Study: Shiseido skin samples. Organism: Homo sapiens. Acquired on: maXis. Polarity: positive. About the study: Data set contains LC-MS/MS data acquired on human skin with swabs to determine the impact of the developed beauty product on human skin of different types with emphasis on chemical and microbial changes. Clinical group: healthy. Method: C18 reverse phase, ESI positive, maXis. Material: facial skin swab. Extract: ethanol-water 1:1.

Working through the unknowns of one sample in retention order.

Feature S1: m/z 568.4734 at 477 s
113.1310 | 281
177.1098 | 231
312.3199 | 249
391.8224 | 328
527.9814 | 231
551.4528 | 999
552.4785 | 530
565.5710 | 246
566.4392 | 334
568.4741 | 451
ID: Ion formula probably C30H66NO8+. A better scan would help confirm this.

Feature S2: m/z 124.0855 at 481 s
96.0553 | 29 C4H6N3+ (C2H4 lost)
107.0569 | 13
124.0863 | 999 precursor
ID: Likely formula C6H9N3 ([M+H]+, ion C6H10N3+). A better scan would help confirm this.
Candidates for C6H9N3 [M+H]+, with the chance of each: 2-amino-4,6-dimethylpyrimidine, Cc1cc(C)nc(N)n1 (0.37); 2,5-dimethylpyrimidin-4-amine, Cc1ncc(C)c(N)n1 (0.04); something else (0.59)

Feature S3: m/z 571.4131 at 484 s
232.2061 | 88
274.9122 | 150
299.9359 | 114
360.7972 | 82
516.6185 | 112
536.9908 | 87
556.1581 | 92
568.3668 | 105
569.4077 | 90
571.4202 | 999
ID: Ion formula probably C30H60NaO8+. Another ion of the same compound would help confirm this.
